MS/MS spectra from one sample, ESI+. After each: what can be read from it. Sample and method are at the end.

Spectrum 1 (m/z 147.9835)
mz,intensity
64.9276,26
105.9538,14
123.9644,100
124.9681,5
Likely inorganic or metal-containing ion. Eluted at 440 s.

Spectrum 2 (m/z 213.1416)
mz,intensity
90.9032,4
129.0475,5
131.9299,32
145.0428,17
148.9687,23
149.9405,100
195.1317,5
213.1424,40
Likely inorganic or metal-containing ion. This scan alone may not settle the call. Eluted at 440 s.

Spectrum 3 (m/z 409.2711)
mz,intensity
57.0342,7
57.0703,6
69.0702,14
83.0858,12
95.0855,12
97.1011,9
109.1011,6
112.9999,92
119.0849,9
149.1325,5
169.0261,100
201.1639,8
Likely formula C20H41O6P ([M+H]+, ion C20H42O6P+). Eluted at 442 s.
Ranked candidates for C20H41O6P [M+H]+: CCCCCCCCCCCCCCCC1OCC(COP(=O)(O)OC)O1 (in silico) (0.19); not listed (0.81)
Peaks: 57.0342 C3H5O+; 57.0703 C4H9+; 69.0702 C5H9+; 83.0858 C6H11+; 95.0855 C7H11+; 97.1011 C7H13+; 109.1011 C8H13+; 112.9999 CH6O4P+; 119.0849 C9H11+; 149.1325 C11H17+; 169.0261 C4H10O5P+; 201.1639 C15H21+

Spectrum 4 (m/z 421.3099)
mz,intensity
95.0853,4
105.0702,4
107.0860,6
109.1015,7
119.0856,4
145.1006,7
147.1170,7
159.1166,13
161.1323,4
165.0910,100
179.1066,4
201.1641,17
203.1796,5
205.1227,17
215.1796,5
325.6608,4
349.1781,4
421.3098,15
Tentative composition C29H41O2+. Eluted at 443 s.
Ranked candidates: CC(C)=CCCC(C)=CC=CC(C)=CC=CC1(C)CCc2c(C)c(O)c(C)c(C)c2O1 as [M+H]+ (0.19); COc1cc(C)c(OC)c(CC=C(C)CC(O)C=C(C)CCC=C(C)C(O)CC=C(C)C)c1 as [M+H-2H2O]+ (in silico) (0.05); CC(=CCCC(C)=CCCC1(C)CCc2c(C)c(O)c(C)c(C)c2O1)CCC=C(CO)CO as [M+H-2H2O]+ (0.03); not listed (0.73)
Peaks: 95.0853 C7H11+; 107.0860 C8H11+; 109.1015 C8H13+; 119.0856 C9H11+; 145.1006 C11H13+; 147.1170 C11H15+; 159.1166 C12H15+; 165.0910 C10H13O2+; 179.1066 C11H15O2+; 201.1641 C15H21+; 203.1796 C15H23+; 205.1227 C13H17O2+; 215.1796 C16H23+; 421.3098 C29H41O2+ (precursor)

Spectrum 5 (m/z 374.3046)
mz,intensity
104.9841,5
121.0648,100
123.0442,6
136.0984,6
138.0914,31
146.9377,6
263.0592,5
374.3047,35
Likely formula C24H39NO2 ([M+H]+, ion C24H40NO2+). Eluted at 447 s.
Peaks: 121.0648 C8H9O+; 123.0442 C7H7O2+; 138.0914 C8H12NO+; 374.3047 C24H40NO2+ (precursor)

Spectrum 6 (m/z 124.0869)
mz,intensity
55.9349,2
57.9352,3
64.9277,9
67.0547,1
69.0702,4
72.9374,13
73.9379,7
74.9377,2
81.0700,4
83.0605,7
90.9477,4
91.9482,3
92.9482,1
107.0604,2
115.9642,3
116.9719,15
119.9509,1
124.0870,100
Ion formula C6H10N3+; adduct and structure open. Eluted at 448 s.

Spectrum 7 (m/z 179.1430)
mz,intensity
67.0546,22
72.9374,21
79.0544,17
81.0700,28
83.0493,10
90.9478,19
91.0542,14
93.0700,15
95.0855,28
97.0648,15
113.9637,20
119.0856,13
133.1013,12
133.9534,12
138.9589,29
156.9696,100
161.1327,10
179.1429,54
Ion formula C12H19O+; adduct and structure open. Eluted at 451 s.

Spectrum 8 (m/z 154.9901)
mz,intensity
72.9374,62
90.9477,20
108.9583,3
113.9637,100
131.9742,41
Likely inorganic or metal-containing ion. Eluted at 452 s.

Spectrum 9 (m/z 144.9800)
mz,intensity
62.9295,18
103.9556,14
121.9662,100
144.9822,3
Likely inorganic or metal-containing ion. This scan alone may not settle the call. Eluted at 453 s.

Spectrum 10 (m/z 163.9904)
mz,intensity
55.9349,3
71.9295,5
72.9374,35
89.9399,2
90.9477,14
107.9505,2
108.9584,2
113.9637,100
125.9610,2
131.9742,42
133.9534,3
Likely inorganic or metal-containing ion. Eluted at 458 s.

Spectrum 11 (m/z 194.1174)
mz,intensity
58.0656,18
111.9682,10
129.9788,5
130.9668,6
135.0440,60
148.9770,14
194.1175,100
Ion formula C11H16NO2+; adduct and structure open. This scan alone may not settle the call. Eluted at 458 s.
Ranked candidates for C11H16NO2 [M]+: (4-carboxyphenyl)methyl-trimethylazanium, C[N+](C)(C)Cc1ccc(C(=O)O)cc1 (0.47); not listed (0.53)
Peaks: 58.0656 C3H8N+ (loss of C8H8O2); 135.0440 C8H7O2+ (loss of C3H9N); 194.1175 C11H16NO2+ (precursor)

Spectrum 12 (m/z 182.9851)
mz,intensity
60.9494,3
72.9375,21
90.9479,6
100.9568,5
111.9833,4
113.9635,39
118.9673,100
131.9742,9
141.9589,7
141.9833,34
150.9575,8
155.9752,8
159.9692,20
Likely inorganic or metal-containing ion. Eluted at 458 s.

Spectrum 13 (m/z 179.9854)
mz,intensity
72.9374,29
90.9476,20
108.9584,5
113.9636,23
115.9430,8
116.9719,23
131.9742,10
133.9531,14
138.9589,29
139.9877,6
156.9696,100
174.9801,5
Reads as iron adduct ion (FeC5H6N3O+). Eluted at 458 s.

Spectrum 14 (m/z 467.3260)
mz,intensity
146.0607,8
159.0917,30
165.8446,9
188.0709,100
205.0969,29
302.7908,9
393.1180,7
A weak lead: FA 18:2 amide of tryptophan, C29H42N2O3, [M+H]+. Eluted at 459 s.
Peaks: 146.0607 C9H8NO+; 159.0917 C10H11N2+; 188.0709 C11H10NO2+; 205.0969 C11H13N2O2+

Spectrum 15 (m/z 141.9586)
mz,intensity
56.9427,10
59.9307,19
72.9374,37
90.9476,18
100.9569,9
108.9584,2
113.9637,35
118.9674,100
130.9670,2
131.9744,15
Likely inorganic or metal-containing ion. Eluted at 462 s.

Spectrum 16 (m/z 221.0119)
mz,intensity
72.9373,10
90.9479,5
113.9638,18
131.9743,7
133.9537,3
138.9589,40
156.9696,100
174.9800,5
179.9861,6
Likely inorganic or metal-containing ion. Eluted at 464 s.

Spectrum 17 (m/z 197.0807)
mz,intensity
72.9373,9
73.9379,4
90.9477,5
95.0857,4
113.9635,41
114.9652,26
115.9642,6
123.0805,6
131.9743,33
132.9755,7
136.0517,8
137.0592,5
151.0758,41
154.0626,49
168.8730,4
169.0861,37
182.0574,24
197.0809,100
Likely formula C10H12O4 ([M+H]+, ion C10H13O4+). Eluted at 465 s.
Peaks: 95.0857 C7H11+ (loss of C3H2O4); 123.0805 C8H11O+ (loss of C2H2O3); 136.0517 C8H8O2+•; 137.0592 C8H9O2+ (loss of C2H4O2); 151.0758 C9H11O2+ (loss of CH2O2); 154.0626 C8H10O3+•; 169.0861 C9H13O3+ (loss of CO); 182.0574 C9H10O4+•; 197.0809 C10H13O4+ (precursor)

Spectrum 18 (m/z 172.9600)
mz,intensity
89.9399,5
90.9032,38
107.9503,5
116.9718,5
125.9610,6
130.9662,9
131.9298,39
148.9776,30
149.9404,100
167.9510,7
Likely inorganic or metal-containing ion. Eluted at 467 s.

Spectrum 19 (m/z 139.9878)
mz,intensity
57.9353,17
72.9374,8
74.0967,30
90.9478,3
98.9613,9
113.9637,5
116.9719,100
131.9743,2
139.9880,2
Likely inorganic or metal-containing ion. Eluted at 468 s.

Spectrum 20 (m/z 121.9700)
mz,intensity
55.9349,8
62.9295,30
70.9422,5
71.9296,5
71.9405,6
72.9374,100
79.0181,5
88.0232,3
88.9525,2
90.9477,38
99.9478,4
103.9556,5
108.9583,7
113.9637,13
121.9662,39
Likely inorganic or metal-containing ion. Eluted at 469 s.

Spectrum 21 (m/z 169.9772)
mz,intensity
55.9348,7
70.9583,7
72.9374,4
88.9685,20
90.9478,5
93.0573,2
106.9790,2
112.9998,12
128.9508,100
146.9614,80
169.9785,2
Likely inorganic or metal-containing ion. Eluted at 469 s.

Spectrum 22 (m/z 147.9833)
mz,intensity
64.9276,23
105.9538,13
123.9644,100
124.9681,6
Likely inorganic or metal-containing ion. Eluted at 470 s.

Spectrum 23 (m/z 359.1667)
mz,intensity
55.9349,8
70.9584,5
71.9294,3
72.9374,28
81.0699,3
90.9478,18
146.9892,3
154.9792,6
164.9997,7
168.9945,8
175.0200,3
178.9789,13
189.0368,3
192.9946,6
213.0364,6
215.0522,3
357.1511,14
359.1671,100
Reads as iron adduct ion (FeC17H34NOCl+). Eluted at 471 s.

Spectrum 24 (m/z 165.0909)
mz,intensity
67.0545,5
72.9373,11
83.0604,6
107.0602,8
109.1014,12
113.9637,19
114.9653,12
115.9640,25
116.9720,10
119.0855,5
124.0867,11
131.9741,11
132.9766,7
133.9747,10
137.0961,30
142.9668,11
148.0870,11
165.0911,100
Ion formula C10H13O2+; adduct and structure open. Eluted at 471 s.

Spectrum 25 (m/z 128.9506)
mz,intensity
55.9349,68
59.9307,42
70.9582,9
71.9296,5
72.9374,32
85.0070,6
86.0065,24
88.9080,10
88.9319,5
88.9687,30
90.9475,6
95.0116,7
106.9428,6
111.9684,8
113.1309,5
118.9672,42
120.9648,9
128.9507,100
Likely inorganic or metal-containing ion. Eluted at 474 s.

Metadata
Organism: Mus musculus
Instrument: Q Exactive
Sample: setting: chronic disruption of rhythms; latitude and longitude as deposited: 40.10 N, 107.25 W; material: feces; social defeat: SD; time: day -1; strain: C57BL/6N; treatment: vehicle (borate-buffered saline); method: C18 reverse phase, positive mode, Q Exactive
Dataset: ONR Primary - Stool
Accession: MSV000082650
